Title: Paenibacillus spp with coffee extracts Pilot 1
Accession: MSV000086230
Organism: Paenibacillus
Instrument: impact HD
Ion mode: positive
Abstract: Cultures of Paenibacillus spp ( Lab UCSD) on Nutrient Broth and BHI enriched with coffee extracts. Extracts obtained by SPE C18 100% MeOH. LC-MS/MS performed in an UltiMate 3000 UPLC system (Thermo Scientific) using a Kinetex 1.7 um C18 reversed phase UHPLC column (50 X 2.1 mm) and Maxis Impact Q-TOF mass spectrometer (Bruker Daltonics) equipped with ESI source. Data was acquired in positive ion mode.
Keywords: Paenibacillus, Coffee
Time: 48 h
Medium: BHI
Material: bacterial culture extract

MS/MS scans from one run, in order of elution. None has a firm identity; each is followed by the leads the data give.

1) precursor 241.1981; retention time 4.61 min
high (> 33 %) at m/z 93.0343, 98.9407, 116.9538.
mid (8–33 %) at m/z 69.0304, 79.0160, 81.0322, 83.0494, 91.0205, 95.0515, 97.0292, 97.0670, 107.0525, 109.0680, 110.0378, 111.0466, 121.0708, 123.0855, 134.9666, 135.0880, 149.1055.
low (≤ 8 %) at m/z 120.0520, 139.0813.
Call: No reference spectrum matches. No formula scored well.

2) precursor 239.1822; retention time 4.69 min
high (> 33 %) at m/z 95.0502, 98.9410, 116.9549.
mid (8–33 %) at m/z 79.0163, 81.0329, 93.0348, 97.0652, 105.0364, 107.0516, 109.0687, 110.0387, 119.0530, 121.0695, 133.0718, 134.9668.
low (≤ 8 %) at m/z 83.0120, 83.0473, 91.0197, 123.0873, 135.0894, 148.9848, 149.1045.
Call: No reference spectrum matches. No formula scored well.

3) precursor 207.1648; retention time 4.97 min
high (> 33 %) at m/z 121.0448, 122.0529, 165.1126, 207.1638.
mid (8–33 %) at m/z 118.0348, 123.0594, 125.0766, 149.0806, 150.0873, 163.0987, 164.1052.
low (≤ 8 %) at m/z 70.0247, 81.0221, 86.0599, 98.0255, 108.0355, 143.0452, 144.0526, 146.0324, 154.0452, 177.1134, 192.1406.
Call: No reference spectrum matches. No formula scored well.

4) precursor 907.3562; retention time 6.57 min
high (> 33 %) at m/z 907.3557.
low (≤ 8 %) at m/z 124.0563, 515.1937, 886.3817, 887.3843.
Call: Tentative composition C42H60NaO20+. This scan alone may not settle the call.

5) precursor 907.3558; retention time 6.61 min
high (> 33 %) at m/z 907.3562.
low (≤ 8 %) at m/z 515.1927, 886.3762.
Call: Tentative composition C42H60NaO20+. This scan alone may not settle the call. Estimated probability 0.70.

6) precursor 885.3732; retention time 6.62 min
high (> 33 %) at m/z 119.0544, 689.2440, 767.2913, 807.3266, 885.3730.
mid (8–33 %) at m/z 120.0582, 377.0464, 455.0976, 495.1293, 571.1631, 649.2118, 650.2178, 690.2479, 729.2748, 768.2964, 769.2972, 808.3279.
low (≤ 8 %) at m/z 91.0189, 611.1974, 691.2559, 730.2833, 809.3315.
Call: Tentative composition C42H61O20+. This ion alone may not settle the call.

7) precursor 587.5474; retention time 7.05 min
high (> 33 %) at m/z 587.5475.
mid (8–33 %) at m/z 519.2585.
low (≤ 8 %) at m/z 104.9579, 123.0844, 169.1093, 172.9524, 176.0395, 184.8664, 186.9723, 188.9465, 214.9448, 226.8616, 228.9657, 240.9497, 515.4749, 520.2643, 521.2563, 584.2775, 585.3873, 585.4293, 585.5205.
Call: Reads as inorganic or metal-containing ion. This scan alone may not settle the call. Estimated probability 0.78.

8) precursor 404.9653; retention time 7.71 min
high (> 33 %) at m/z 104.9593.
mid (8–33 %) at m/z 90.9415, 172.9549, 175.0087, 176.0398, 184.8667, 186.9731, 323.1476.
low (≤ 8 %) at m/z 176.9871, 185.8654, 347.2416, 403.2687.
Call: Reads as inorganic or metal-containing ion. Estimated probability 0.80.

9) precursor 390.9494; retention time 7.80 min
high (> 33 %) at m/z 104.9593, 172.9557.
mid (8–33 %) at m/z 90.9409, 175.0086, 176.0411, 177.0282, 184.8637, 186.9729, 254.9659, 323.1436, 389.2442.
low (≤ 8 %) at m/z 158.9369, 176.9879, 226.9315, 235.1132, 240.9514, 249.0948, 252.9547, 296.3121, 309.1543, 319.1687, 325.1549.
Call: Reads as inorganic or metal-containing ion. Estimated probability 0.80.

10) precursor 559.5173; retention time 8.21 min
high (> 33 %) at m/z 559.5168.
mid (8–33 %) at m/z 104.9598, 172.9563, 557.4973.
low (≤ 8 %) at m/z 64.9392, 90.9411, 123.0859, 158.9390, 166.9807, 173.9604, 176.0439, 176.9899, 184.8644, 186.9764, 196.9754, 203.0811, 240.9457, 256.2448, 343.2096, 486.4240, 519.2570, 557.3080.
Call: Reads as inorganic or metal-containing ion. This scan alone may not settle the call. Estimated probability 0.78.

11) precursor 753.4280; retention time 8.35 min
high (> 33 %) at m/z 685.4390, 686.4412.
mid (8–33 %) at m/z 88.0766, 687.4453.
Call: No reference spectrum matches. Formula candidates: C40H67O9P2+ 0.12.

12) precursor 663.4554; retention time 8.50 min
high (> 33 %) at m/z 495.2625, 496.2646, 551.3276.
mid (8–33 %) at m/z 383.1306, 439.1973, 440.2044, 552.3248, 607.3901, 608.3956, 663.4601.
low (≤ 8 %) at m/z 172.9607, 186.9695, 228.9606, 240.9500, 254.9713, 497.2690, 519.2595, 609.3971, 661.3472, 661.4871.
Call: Tentative composition C42H64O4P+. The call may need more than this one scan.

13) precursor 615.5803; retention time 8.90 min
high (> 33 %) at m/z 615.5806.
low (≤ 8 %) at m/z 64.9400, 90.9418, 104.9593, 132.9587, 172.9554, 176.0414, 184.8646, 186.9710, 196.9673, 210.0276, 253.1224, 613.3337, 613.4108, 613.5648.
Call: Reads as inorganic or metal-containing ion. Estimated probability 0.65.

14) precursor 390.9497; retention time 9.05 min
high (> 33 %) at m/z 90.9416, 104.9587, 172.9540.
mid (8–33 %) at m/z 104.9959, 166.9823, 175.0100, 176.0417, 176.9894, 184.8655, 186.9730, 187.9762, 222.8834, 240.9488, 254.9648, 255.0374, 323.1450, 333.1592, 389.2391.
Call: Reads as inorganic or metal-containing ion. Estimated probability 0.80.

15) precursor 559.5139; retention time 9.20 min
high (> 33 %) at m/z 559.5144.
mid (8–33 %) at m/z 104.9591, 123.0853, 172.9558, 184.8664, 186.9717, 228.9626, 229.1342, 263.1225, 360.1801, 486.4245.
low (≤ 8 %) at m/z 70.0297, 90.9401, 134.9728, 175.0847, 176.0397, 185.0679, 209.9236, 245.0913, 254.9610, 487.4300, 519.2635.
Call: Reads as inorganic or metal-containing ion. This scan alone may not settle the call. Estimated probability 0.78.

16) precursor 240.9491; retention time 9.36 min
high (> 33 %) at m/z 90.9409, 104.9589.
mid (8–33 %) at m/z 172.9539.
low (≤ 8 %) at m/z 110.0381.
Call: Reads as inorganic or metal-containing ion. Estimated probability 0.80.

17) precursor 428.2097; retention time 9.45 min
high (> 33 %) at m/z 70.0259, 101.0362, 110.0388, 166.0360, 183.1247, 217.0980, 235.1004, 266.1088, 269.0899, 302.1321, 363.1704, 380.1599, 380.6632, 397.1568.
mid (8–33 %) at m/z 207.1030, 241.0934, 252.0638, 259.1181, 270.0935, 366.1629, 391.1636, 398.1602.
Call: Probably not a sample metabolite as such: calcium adduct ion, CaC17H39NO6Cl+. Estimated probability 0.59.

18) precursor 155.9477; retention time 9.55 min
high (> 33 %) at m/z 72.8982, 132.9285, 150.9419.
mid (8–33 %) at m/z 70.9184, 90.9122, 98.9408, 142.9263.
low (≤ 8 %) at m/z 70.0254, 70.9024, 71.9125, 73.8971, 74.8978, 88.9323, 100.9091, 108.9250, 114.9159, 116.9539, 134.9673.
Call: Reads as inorganic or metal-containing ion. Estimated probability 0.80.

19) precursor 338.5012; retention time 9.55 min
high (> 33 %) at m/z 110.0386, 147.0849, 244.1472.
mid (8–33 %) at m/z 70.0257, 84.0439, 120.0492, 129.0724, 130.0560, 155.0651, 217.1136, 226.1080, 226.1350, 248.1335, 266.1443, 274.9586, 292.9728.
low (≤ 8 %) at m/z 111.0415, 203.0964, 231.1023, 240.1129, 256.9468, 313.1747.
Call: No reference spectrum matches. No formula scored well. Low-mass fragments fit 84.0439 C4H6NO+. Commonly read as 84.0439 (glutamate or glutamine fragment), though other structures fit.

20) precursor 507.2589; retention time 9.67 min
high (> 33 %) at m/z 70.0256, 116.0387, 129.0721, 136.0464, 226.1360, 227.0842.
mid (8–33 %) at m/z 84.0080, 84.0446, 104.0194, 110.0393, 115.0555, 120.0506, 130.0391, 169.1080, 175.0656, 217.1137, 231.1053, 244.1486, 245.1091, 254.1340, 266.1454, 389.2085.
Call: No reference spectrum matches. No formula scored well. Low-mass fragments fit 169.1080 C7H13N4O+, 84.0446 C4H6NO+, 84.0080 C3H2NO2+. Commonly read as 84.0446 (glutamate or glutamine fragment), though other structures fit.

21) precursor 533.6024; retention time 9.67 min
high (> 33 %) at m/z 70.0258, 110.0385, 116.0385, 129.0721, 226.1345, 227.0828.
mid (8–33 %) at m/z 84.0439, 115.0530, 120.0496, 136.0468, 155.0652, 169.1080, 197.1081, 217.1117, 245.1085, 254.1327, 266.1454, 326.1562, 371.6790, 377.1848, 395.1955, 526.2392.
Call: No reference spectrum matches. No formula scored well. Low-mass fragments fit 169.1080 C7H13N4O+, 84.0439 C4H6NO+. Commonly read as 84.0439 (glutamate or glutamine fragment), though other structures fit.

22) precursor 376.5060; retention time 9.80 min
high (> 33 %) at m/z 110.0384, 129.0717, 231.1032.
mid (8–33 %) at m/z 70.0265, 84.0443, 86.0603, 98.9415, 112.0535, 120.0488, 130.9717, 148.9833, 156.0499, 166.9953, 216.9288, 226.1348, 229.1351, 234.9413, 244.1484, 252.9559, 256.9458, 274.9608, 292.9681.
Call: Reads as inorganic or metal-containing ion. This scan alone may not settle the call. Estimated probability 0.78.
